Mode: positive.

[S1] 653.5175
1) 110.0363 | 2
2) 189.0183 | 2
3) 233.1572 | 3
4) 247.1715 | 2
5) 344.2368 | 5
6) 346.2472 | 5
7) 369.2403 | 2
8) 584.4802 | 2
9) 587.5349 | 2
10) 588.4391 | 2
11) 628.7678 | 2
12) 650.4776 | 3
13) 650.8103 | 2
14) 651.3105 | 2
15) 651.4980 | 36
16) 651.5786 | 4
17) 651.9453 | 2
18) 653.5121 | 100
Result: Best ion formula, uncertain: C40H70NaO5+. Another ion of the same compound would help confirm this. Elutes at 814 s.

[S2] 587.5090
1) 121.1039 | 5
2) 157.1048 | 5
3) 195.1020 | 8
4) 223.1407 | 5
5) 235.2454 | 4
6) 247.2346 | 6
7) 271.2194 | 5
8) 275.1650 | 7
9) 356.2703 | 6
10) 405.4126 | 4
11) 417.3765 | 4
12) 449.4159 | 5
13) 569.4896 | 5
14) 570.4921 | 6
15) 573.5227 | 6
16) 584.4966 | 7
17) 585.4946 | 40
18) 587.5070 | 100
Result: Best ion formula, uncertain: C38H67O4+. A better scan would help confirm this. Elutes at 814 s.

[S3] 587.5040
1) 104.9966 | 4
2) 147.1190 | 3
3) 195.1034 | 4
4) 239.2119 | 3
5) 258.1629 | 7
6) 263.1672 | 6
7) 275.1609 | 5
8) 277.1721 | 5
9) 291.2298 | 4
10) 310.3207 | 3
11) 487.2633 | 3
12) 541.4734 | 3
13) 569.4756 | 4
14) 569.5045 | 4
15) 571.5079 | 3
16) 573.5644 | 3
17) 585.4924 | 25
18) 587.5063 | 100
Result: Best ion formula, uncertain: C38H67O4+. Elutes at 816 s.

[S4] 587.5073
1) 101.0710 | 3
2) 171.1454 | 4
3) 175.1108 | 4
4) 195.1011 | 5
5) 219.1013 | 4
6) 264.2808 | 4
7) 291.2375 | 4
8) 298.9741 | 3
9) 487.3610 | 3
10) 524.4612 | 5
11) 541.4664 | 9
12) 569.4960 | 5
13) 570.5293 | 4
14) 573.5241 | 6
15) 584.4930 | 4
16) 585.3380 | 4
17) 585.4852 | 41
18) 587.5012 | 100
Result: Precursor loses H2O to 569.4960, C2H6O to 541.4664. Low-mass fragments fit 101.0710 C4H9N2O+. Formula: undetermined. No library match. Elutes at 818 s.

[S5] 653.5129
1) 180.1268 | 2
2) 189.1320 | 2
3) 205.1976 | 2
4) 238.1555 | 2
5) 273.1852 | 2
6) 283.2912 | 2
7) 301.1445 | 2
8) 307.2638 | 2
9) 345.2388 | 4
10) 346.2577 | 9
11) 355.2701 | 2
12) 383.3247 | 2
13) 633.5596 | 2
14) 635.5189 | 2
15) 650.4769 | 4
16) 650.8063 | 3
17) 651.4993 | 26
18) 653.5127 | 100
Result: Best ion formula, uncertain: C40H70NaO5+. Another ion of the same compound would help confirm this. Elutes at 820 s.

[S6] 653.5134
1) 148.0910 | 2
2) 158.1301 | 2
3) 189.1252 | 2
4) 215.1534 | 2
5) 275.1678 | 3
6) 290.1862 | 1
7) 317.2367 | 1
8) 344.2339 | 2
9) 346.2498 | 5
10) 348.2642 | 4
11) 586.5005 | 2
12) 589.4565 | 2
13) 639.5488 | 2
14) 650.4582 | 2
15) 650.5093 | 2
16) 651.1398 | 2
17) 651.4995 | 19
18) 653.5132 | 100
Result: Best ion formula, uncertain: C40H70NaO5+. Another ion of the same compound would help confirm this. Elutes at 822 s.

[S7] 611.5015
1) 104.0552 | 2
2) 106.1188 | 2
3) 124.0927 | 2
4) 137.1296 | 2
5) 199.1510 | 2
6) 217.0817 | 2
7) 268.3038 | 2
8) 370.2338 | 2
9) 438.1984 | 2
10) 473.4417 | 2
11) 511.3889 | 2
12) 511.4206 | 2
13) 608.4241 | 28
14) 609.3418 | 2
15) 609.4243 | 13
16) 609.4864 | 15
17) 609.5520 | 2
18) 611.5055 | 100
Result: Best ion formula, uncertain: C40H67O4+. A better scan would help confirm this. Elutes at 824 s.

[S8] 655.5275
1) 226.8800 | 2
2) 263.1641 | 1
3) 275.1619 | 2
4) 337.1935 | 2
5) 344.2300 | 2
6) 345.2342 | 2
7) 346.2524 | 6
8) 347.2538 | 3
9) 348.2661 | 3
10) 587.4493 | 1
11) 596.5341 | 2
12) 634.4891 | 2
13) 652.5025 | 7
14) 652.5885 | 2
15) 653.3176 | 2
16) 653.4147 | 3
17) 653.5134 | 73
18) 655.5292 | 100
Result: Ranked ion formulas (unconfirmed): C37H71N2O7+ (64% of fragment height). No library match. Elutes at 826 s.

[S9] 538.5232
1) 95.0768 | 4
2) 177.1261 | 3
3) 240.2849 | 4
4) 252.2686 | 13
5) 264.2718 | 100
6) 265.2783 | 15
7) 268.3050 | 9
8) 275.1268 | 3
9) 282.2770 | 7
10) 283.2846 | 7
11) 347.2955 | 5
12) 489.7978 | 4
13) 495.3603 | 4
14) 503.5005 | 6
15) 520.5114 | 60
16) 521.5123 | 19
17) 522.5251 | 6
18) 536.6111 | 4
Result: The ion is C34H68NO3+. A better scan would help confirm this. Elutes at 832 s.

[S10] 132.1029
1) 86.0971 | 100 = C5H12N+ (loss of CH2O2)
2) 87.0994 | 8
3) 89.0029 | 6
4) 115.9666 | 5
5) 121.9724 | 4
6) 132.1038 | 91 = C6H14NO2+ (precursor)
Result: [M+H]+ of C6H13NO2; a weak lead is Leucine, CC(C)CC(N)C(=O)O or something close to it. Likely class: Carboxylic acids and derivatives. Confidence 0.63. Elutes at 832 s.
Structure candidates for C6H13NO2 [M+H]+, most likely first: 0.63 Leucine, CC(C)CC(N)C(=O)O; 0.06 Isoleucine, CCC(C)C(N)C(=O)O; 0.31 something else

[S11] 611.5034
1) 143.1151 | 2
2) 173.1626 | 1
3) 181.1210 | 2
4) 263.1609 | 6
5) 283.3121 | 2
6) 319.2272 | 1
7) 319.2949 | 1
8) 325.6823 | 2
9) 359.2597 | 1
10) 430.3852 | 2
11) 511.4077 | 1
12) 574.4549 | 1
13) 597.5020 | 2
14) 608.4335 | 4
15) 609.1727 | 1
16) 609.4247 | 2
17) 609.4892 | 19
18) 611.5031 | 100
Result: Best ion formula, uncertain: C40H67O4+. A better scan would help confirm this. Elutes at 832 s.

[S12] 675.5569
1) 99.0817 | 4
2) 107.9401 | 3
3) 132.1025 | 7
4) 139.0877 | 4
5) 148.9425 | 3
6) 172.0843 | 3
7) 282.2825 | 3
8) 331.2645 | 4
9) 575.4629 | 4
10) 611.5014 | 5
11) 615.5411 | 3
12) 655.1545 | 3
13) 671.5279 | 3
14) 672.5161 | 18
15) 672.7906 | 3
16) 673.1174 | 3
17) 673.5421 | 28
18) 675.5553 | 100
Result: Best ion formula, uncertain: C42H75O6+. Elutes at 833 s.

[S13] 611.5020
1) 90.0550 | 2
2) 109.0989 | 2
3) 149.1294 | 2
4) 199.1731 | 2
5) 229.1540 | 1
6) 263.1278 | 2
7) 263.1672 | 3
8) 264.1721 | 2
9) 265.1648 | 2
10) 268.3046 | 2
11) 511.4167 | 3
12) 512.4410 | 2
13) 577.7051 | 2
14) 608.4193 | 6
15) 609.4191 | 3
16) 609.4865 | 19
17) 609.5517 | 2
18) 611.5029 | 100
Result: Best ion formula, uncertain: C40H67O4+. A better scan would help confirm this. Elutes at 834 s.

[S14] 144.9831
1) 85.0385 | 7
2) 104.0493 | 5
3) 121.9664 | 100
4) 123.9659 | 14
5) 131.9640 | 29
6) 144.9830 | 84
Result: Likely inorganic or metal-containing ion. Confidence 0.80. Elutes at 834 s.

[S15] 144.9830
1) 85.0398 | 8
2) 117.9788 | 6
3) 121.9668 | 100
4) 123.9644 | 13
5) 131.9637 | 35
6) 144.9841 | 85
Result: Likely inorganic or metal-containing ion. Confidence 0.80. Elutes at 835 s.

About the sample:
Organism or sample type: Mus musculus
MS platform: maXis
Study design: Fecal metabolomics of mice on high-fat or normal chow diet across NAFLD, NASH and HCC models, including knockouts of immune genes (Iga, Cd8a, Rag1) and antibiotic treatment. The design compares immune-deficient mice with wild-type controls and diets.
Time: 11 months
Treatment: high-fat diet
Extract: ethanol-water (9:1)
Health: NASH, obese, no b or t cells
Strain: C57Bl/6
Antibiotics: none
Genotype: Rag1 knockout
Method: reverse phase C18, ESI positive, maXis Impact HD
Material: feces
Data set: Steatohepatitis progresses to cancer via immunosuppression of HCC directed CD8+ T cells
